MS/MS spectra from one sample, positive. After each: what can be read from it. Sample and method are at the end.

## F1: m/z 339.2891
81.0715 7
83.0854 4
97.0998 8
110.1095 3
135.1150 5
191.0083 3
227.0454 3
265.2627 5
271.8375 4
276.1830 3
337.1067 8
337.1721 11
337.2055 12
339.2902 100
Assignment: Tentative composition C21H39O3+. It comes off at 428 s.

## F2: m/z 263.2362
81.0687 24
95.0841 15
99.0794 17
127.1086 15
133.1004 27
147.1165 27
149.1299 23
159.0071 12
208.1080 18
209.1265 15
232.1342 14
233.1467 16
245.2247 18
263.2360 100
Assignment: Tentative composition C18H31O+. It comes off at 432 s.

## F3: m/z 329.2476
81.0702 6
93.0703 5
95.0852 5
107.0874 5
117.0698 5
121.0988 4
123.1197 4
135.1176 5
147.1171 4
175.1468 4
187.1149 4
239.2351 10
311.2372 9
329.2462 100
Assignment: Precursor loses H2O to 311.2372. Composition C22H33O2+; not identified further. It comes off at 411 s.

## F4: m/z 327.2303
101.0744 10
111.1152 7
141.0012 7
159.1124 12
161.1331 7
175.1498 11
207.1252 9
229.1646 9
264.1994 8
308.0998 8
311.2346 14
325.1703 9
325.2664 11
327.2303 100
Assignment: Tentative composition C20H32NaO2+. Another ion of the same compound would help confirm this. It comes off at 419 s.

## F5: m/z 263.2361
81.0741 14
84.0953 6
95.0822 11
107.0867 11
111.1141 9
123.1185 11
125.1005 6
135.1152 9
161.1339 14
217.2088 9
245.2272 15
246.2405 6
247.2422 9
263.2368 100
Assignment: Precursor loses H2O to 245.2272. Composition C18H31O+; not identified further. Possibly formed in the source. It comes off at 424 s.

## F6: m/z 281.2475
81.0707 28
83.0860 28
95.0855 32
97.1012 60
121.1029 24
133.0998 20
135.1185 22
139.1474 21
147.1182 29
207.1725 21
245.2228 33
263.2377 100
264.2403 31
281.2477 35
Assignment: Precursor loses H2O to 263.2377. Composition C18H33O2+; not identified further. This scan alone may not settle the call. It comes off at 426 s.

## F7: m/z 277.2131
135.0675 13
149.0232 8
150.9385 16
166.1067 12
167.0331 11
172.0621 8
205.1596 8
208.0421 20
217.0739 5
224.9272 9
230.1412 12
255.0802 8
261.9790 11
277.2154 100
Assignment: Composition C16H30NaO2+; not identified further. Another ion of the same compound would help confirm this. It comes off at 401 s.

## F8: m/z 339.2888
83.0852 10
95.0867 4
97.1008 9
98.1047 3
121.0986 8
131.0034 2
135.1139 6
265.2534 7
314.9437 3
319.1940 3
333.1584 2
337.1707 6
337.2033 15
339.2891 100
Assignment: Composition C21H39O3+; not identified further. It comes off at 426 s.

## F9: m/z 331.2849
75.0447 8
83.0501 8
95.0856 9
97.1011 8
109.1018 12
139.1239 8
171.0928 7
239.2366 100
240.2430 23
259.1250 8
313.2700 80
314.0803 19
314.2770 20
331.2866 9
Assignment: Ion C19H39O4+, likely [M+H]+ of C19H38O4; structure open. It comes off at 407 s.

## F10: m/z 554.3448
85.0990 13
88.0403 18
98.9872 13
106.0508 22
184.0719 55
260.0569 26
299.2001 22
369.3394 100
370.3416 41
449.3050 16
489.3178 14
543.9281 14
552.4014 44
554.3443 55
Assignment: Tentative composition C26H53NO9P+. It comes off at 406 s.

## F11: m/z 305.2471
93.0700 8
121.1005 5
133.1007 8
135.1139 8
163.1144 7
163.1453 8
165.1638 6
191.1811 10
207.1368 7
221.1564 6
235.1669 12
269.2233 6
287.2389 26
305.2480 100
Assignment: Composition C20H33O2+; not identified further. It comes off at 421 s.

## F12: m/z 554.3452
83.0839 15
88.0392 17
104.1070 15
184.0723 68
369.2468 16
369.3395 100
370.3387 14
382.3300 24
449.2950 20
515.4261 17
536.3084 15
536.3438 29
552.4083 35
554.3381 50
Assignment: Small ions: 104.1070 C5H14NO+, 88.0392 C3H6NO2+. No formula scored well. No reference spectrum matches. It comes off at 407 s.

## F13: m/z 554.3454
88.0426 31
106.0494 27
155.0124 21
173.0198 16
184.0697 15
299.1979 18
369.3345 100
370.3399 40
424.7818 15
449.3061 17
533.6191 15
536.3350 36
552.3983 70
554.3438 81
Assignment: Precursor loses H2O to 536.3350. Composition C26H53NO9P+; not identified further. It comes off at 405 s.

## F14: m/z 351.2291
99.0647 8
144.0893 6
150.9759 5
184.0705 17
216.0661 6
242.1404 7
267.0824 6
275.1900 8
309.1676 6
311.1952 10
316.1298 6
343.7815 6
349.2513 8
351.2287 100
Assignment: No formula scored well. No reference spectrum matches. It comes off at 413 s.

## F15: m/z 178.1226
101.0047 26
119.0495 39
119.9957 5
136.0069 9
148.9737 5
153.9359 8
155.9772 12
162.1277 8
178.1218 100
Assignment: Precursor loses C3H9N to 119.0495. Tentative composition C11H16NO+. It comes off at 422 s.

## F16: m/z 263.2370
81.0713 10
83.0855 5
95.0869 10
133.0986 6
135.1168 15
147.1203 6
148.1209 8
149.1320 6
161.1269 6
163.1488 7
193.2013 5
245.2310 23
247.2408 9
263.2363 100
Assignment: Composition C18H31O+; not identified further. Possibly formed in the source. It comes off at 425 s.

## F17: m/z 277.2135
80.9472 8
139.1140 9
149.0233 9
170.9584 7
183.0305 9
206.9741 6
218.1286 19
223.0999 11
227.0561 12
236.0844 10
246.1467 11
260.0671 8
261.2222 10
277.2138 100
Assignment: Composition C16H30NaO2+; not identified further. Another ion of the same compound would help confirm this. It comes off at 403 s.

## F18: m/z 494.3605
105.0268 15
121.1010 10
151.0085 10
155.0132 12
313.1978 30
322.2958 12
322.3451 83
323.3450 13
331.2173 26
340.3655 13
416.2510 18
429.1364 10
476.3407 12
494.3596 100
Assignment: Small ions: 121.1010 C9H13+. No formula scored well. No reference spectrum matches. It comes off at 408 s.

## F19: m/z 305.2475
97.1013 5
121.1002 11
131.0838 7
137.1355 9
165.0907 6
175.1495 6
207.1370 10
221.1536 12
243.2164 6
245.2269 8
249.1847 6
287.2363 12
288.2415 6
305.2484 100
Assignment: Precursor loses C4H8 to 249.1847, C2H4O2 to 245.2269. Composition C20H33O2+; not identified further. It comes off at 419 s.

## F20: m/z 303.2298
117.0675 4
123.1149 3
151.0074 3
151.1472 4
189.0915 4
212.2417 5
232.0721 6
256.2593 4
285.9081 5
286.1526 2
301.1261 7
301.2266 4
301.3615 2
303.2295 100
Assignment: Composition C18H32NaO2+; not identified further. Another ion of the same compound would help confirm this. It comes off at 426 s.

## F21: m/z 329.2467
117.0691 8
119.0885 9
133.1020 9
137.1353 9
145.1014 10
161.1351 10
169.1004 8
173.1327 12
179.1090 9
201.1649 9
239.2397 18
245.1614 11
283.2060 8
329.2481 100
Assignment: Precursor loses C2H6O to 283.2060. Composition C22H33O2+; not identified further. It comes off at 410 s.

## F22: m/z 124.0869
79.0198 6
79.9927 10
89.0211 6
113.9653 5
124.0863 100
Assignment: Tentative composition C6H10N3+. This scan alone may not settle the call. It comes off at 420 s.

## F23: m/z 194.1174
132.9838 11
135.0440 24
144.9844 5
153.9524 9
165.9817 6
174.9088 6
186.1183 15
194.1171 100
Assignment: Precursor loses C3H9N to 135.0440. Tentative composition C11H16NO2+. It comes off at 401 s.

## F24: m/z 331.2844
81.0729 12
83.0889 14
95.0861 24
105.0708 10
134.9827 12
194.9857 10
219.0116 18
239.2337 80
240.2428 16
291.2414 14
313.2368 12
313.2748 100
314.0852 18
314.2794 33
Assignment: Precursor loses H2O to 313.2748. Ion C19H39O4+, likely [M+H]+ of C19H38O4; structure open. It comes off at 406 s.

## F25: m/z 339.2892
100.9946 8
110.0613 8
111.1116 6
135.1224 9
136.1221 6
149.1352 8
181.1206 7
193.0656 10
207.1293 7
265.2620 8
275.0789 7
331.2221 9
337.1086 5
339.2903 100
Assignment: Composition C21H39O3+; not identified further. This scan alone may not settle the call. It comes off at 417 s.

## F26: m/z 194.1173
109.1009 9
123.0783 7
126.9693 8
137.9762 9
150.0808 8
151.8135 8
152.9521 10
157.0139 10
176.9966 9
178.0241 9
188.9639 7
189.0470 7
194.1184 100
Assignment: Tentative composition C11H16NO2+. It comes off at 403 s.

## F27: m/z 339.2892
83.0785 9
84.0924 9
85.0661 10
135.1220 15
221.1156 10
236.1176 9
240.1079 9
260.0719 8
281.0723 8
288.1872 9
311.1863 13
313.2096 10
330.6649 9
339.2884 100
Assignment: Composition C21H39O3+; not identified further. This scan alone may not settle the call. It comes off at 418 s.

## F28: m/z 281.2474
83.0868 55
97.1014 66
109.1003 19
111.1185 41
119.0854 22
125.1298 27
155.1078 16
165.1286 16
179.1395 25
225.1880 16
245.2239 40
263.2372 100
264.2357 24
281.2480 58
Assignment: Precursor loses H2O to 263.2372. Composition C18H33O2+; not identified further. This scan alone may not settle the call. It comes off at 423 s.

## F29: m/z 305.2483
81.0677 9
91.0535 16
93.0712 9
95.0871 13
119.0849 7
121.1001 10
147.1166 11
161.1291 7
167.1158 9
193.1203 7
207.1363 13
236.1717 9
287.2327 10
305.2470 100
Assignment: Tentative composition C20H33O2+. It comes off at 418 s.

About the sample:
Organism: Mus musculus
Mass spectrometer: maXis
Health: autism spectrum disorder model
Study: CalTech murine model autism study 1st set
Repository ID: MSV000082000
